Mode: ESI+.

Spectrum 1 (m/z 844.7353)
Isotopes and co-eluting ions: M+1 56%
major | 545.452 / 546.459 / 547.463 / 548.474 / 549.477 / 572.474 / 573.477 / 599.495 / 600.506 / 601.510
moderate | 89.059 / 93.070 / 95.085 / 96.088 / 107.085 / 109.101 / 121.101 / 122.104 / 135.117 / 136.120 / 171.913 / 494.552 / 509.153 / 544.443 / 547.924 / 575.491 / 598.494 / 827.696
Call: The ion is C53H98NO6+. A better scan would help confirm this. Retention time: 11.1 min. CE 35.

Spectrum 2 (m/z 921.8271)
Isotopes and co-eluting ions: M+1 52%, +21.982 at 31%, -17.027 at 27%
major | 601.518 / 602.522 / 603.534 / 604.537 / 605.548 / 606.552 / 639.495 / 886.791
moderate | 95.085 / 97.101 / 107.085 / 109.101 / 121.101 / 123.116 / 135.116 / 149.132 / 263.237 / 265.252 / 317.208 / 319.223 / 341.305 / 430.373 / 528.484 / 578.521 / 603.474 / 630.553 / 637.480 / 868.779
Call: The ion is C57H110NO7+. The selected precursor is its M+1 isotope peak. Retention time: 11.2 min. CE 35.

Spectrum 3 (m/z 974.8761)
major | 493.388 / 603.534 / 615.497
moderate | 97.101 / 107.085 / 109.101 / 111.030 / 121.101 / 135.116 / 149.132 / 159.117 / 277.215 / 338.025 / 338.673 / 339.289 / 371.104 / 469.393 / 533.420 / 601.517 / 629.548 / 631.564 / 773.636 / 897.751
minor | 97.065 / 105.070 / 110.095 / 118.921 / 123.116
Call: Fragments with one fitting formula: 159.117 C12H15+, 149.132 C11H17+, 135.116 C10H15+, 121.101 C9H13+, 109.101 C8H13+, 107.085 C8H11+, 97.101 C7H13+. Retention time: 11.2 min. CE 35.

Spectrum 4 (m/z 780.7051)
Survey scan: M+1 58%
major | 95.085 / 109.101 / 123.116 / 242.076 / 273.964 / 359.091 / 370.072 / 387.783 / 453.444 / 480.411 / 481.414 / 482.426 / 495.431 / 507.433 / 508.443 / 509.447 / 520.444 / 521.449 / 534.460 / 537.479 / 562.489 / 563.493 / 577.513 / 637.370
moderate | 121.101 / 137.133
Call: The ion is C48H94NO6+. Retention time: 11.2 min. CE 35.

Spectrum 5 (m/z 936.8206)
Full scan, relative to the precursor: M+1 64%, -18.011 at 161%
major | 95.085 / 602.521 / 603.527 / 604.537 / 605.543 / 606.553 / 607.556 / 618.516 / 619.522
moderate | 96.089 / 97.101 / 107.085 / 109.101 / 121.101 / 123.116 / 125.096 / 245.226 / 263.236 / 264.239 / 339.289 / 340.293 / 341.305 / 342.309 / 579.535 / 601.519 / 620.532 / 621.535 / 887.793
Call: Ion formula probably C57H110NO8+. Retention time: 11.2 min. CE 35.

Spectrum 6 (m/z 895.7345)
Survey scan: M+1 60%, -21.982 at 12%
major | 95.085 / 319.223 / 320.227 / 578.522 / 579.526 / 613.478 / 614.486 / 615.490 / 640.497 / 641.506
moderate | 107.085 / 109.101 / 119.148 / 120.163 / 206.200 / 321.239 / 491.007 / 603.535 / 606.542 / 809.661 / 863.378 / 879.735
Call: Ion formula probably C55H100NaO7+. Retention time: 11.1 min. CE 35.

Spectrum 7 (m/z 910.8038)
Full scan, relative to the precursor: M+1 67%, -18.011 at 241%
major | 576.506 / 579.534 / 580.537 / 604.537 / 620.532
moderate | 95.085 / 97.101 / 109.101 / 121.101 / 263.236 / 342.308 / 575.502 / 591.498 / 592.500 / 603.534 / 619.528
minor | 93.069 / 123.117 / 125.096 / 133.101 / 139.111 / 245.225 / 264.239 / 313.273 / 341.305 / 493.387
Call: Ion formula probably C55H108NO8+. Retention time: 11.1 min. CE 35.

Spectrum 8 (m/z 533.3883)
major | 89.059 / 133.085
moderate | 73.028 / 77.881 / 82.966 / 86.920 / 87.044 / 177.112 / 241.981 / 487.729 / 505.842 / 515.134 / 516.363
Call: Fragments with one fitting formula: 133.085 C6H13O3+, 89.059 C4H9O2+, 87.044 C4H7O2+, 73.028 C3H5O2+. Candidate ion formulas, none certain: C26H53N4O7+ (score 0.37, explains 56%). Retention time: 11.1 min. CE 35.

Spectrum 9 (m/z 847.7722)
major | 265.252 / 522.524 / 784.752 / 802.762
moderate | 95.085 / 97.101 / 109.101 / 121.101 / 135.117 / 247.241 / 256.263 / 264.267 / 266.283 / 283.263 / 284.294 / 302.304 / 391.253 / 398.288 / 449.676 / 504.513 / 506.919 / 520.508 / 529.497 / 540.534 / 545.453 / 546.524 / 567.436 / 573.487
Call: Ion formula probably C54H103O6+. A better scan would help confirm this. The spectrum may be mixed. Retention time: 11.2 min. CE 35.

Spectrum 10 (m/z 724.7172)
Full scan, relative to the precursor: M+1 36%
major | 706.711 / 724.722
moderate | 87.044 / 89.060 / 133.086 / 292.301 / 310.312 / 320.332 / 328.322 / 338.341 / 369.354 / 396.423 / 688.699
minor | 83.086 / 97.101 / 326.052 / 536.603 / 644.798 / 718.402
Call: Ion formula probably C46H94NO4+. A better scan would help confirm this. Retention time: 11.2 min. CE 35.

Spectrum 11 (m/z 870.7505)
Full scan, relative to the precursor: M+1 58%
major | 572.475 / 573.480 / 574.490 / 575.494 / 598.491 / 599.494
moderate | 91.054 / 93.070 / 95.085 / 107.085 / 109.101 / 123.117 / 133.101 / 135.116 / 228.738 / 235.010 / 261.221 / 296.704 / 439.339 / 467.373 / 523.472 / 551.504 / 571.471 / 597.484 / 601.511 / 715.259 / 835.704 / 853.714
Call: Ion formula probably C55H100NO6+. Retention time: 11.2 min. CE 35.

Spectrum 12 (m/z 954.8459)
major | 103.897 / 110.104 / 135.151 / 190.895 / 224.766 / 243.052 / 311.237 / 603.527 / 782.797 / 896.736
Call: Ion formula probably C61H112NO6+. The spectrum may be mixed. Retention time: 11.1 min. CE 35.

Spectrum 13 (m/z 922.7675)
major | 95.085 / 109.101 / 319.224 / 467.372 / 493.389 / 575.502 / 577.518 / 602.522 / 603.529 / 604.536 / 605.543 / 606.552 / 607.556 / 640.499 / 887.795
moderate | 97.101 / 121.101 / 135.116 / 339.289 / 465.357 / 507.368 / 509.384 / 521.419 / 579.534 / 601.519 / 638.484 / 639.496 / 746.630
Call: Ion formula probably C55H104NO9+. The call may need more than this one scan. Retention time: 11.2 min. CE 35.

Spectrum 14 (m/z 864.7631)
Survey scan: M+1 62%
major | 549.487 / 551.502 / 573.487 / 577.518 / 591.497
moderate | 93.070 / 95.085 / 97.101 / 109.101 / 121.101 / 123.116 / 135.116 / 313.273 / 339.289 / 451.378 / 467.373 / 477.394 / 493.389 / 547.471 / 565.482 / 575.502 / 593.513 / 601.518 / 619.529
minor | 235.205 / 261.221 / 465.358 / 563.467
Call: Ion formula probably C53H102NO7+. Retention time: 11.1 min. CE 35.
Peak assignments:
619.529 C39H71O5+
593.513 C37H69O5+
591.497 C37H67O5+
577.518 C37H69O4+
575.502 C37H67O4+
565.482 C35H65O5+
563.467 C35H63O5+
551.502 C35H67O4+
549.487 C35H65O4+
547.471 C35H63O4+
493.389 C30H53O5+
477.394 C30H53O4+
467.373 C28H51O5+
465.358 C28H49O5+
451.378 C28H51O4+
339.289 C21H39O3+
313.273 C19H37O3+
261.221 C18H29O+
235.205 C16H27O+
135.116 C10H15+
123.116 C9H15+
121.101 C9H13+
109.101 C8H13+
97.101 C7H13+
95.085 C7H11+
93.070 C7H9+

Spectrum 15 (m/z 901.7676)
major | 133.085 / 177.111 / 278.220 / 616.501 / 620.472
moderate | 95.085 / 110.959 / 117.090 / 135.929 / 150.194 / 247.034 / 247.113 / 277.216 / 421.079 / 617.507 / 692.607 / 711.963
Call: Fragments with one fitting formula: 133.085 C6H13O3+, 117.090 C6H13O2+, 95.085 C7H11+. Retention time: 11.2 min. CE 35.

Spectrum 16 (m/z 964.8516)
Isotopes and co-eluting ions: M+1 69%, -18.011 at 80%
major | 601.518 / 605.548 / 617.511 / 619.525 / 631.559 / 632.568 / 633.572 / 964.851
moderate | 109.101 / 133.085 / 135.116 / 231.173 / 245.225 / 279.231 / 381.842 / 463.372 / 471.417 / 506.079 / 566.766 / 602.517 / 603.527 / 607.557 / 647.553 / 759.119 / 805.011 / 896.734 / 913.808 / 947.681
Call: Fragments with one fitting formula: 135.116 C10H15+, 133.085 C6H13O3+, 109.101 C8H13+. Retention time: 11.2 min. CE 35.

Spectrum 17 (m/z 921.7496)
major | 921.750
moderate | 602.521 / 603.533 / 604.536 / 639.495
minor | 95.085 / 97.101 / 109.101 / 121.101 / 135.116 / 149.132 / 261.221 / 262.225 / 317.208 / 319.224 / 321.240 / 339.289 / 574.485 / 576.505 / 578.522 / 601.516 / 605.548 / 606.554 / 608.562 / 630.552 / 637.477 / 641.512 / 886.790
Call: Ion formula probably C57H102NaO7+. The spectrum may be mixed. Retention time: 11.1 min. CE 35.
Peak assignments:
921.750 precursor
641.512 C41H69O5+
637.477 C39H66NaO5+
339.289 C21H39O3+
321.240 C18H34NaO3+
319.224 C18H32NaO3+
317.208 C18H30NaO3+
261.221 C18H29O+
149.132 C11H17+
135.116 C10H15+
121.101 C9H13+
109.101 C8H13+
97.101 C7H13+
95.085 C7H11+

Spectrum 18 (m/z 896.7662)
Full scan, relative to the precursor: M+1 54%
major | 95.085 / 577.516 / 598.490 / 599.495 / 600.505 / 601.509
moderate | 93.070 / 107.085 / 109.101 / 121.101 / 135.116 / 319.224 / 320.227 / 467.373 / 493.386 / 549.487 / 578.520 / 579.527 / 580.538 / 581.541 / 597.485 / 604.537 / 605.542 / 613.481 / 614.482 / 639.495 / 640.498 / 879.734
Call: Ion formula probably C57H102NO6+. Retention time: 11.2 min. CE 35.

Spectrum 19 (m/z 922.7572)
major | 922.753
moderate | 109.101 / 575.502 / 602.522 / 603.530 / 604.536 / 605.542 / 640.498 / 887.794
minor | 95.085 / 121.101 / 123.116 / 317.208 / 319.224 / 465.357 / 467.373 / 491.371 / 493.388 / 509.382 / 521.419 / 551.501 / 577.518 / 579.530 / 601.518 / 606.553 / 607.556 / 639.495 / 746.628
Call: Fragments with one fitting formula: 123.116 C9H15+, 121.101 C9H13+, 109.101 C8H13+, 95.085 C7H11+. The spectrum may be mixed. Retention time: 11.2 min. CE 35.

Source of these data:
Acquired on: Obitrap ID-X Tribrid
Sample: method: reversed-phase C18, positive ESI, lipidomics; run type: pooled QC; material: Bone
Data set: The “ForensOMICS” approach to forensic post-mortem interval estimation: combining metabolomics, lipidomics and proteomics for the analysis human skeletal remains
